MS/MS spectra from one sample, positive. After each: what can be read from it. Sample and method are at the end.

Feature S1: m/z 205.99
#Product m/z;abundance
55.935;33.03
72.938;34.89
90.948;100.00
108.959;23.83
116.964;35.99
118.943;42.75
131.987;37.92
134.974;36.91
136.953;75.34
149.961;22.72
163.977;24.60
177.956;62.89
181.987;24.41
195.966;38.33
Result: Likely inorganic or metal-containing ion. RT = 0.7 min

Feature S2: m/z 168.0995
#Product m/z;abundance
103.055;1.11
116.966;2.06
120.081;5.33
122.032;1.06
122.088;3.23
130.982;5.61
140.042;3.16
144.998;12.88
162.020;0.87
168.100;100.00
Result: Formula: undetermined. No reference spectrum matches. RT = 0.7 min

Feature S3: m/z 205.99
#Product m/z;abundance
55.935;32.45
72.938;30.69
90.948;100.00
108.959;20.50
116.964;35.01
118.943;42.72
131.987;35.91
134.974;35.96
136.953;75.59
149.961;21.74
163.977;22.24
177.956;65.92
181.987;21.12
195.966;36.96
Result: Likely inorganic or metal-containing ion. RT = 0.7 min

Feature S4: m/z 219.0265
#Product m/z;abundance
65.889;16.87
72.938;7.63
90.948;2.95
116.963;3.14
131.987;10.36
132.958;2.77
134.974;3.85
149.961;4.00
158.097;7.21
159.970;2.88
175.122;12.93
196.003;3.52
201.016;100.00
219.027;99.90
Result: Formula: undetermined. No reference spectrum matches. RT = 0.8 min

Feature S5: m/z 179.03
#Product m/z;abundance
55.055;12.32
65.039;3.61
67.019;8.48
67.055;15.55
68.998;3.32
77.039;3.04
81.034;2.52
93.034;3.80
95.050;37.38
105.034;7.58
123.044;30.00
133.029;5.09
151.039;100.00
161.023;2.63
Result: Small ions: 123.044 C7H7O2+. Formula: undetermined. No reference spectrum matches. RT = 0.9 min

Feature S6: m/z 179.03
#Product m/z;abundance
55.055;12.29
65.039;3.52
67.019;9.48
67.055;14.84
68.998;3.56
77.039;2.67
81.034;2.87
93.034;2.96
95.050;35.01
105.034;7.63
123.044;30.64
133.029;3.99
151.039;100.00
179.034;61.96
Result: Small ions: 123.044 C7H7O2+. Formula: undetermined. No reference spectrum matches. RT = 0.8 min

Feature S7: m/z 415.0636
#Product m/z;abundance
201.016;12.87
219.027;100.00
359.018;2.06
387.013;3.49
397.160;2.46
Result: Formula: undetermined. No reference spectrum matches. RT = 0.9 min

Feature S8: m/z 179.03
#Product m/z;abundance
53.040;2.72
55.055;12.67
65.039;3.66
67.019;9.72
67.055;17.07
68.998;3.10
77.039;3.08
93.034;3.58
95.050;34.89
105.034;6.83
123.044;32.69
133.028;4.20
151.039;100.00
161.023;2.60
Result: Small ions: 123.044 C7H7O2+. Formula: undetermined. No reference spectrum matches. RT = 0.9 min

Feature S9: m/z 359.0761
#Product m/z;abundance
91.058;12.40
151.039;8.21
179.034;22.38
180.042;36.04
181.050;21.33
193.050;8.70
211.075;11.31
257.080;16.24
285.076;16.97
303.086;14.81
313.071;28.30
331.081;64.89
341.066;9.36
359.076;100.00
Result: Possibly a dimer of the ion at 180.042. Formula: undetermined. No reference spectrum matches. RT = 0.8 min

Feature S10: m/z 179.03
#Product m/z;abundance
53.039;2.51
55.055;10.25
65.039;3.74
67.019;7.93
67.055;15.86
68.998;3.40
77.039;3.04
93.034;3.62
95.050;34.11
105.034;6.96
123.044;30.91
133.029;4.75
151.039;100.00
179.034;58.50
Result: Small ions: 123.044 C7H7O2+. Formula: undetermined. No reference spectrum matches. RT = 0.8 min

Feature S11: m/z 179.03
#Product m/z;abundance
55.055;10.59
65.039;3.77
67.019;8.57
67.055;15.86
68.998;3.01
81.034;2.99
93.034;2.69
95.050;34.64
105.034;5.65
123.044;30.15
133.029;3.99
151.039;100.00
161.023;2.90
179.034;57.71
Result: Small ions: 123.044 C7H7O2+. Formula: undetermined. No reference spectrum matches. RT = 0.7 min

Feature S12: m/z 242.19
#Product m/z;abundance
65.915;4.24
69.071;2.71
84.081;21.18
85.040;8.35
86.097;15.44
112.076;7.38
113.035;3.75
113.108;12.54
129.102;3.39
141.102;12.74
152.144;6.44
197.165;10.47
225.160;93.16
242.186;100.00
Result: Small ions: 152.144 C10H18N+, 84.081 C5H10N+. Formula: undetermined. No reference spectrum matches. RT = 0.8 min

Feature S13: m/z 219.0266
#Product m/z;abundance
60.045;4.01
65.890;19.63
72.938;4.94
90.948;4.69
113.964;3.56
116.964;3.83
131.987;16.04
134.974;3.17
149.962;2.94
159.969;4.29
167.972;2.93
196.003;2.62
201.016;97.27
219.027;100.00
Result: Formula: undetermined. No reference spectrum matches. RT = 0.8 min

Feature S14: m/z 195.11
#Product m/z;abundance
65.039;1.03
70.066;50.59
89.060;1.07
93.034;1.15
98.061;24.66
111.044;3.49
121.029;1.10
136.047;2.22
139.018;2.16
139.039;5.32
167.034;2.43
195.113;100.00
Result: Small ions: 98.061 C5H8NO+. Formula: undetermined. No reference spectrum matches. RT = 0.9 min

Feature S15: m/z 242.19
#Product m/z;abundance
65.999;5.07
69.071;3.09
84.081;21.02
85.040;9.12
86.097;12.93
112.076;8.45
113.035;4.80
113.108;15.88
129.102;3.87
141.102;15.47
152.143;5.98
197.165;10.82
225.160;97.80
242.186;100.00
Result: Formula: undetermined. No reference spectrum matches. RT = 0.9 min

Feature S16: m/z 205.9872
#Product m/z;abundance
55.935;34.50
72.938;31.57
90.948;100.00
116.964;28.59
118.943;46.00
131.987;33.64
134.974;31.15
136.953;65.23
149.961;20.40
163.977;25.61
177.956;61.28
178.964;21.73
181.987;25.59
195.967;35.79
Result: Likely inorganic or metal-containing ion. RT = 0.8 min

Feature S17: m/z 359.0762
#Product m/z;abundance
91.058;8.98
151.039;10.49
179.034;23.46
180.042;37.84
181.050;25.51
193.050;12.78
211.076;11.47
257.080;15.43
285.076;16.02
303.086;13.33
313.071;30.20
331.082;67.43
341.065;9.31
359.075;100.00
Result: Possibly a dimer of the ion at 180.042. Small ions: 151.039 C8H7O3+. Formula: undetermined. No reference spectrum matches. RT = 0.8 min

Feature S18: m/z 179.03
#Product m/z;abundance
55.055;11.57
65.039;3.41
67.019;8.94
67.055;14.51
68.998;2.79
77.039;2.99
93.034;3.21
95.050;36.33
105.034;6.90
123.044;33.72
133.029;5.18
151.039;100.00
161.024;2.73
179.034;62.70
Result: Small ions: 123.044 C7H7O2+. Formula: undetermined. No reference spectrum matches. RT = 0.8 min

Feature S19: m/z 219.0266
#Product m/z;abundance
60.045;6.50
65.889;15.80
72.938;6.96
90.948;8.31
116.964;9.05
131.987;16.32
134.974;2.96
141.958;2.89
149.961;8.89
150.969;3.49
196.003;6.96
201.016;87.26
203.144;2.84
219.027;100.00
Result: Formula: undetermined. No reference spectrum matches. RT = 0.8 min

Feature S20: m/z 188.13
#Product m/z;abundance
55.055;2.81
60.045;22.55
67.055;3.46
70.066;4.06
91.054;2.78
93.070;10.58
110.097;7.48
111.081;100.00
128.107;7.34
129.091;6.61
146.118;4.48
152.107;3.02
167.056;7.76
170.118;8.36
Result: Small ions: 170.118 C9H16NO2+, 129.091 C7H13O2+, 128.107 C7H14NO+, 111.081 C7H11O+, 110.097 C7H12N+. Formula: undetermined. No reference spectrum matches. RT = 0.8 min

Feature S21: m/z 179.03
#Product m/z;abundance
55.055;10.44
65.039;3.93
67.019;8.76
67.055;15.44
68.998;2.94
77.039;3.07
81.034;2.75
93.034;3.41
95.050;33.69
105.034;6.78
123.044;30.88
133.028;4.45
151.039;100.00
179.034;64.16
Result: Small ions: 123.044 C7H7O2+. Formula: undetermined. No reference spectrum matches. RT = 0.7 min

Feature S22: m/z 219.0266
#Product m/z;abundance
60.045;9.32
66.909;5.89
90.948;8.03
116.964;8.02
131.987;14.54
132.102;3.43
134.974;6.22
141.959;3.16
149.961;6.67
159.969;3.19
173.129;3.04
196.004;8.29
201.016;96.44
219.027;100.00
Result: Formula: undetermined. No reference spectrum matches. RT = 0.7 min

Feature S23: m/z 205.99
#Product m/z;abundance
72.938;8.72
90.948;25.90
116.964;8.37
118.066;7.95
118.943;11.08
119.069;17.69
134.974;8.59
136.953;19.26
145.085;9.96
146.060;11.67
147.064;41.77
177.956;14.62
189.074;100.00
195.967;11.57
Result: Likely inorganic or metal-containing ion. A better scan would help confirm this. RT = 0.9 min

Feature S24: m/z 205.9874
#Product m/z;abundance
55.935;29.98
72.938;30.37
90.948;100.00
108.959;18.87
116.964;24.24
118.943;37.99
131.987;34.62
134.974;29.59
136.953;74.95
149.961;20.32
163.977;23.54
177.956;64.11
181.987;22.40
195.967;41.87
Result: Likely inorganic or metal-containing ion. RT = 0.8 min

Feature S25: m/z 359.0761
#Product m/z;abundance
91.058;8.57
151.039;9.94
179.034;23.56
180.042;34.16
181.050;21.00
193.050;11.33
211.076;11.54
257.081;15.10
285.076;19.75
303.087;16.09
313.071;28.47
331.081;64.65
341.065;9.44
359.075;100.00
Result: Possibly a dimer of the ion at 180.042. Small ions: 151.039 C8H7O3+. Formula: undetermined. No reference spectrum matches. RT = 0.7 min

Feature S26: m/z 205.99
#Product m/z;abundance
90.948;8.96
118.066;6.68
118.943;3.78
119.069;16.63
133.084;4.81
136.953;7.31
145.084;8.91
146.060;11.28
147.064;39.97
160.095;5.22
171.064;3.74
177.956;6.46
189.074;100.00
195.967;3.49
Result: Likely inorganic or metal-containing ion. A better scan would help confirm this. RT = 0.9 min

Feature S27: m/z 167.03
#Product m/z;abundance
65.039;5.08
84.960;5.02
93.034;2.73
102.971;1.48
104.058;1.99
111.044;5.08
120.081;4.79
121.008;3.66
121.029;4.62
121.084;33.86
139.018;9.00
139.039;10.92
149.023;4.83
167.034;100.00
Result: Small ions: 111.044 C6H7O2+. Formula: undetermined. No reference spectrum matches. RT = 0.7 min

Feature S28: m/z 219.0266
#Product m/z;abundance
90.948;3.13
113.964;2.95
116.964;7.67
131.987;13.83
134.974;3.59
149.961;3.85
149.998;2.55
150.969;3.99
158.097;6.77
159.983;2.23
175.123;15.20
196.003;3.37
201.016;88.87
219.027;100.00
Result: Formula: undetermined. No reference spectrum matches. RT = 0.9 min

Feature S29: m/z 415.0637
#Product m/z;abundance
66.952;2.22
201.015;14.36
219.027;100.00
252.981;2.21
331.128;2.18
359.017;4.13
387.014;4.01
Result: Formula: undetermined. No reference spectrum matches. RT = 0.9 min

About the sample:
Organism: Epicoccum nigrum
Mass spectrometer: Q Exactive Plus
Preparation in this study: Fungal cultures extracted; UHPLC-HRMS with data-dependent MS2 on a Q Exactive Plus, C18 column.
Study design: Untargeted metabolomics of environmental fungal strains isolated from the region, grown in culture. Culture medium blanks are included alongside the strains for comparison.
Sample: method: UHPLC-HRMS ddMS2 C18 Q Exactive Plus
Study: environmental fungi dataset 01
MassIVE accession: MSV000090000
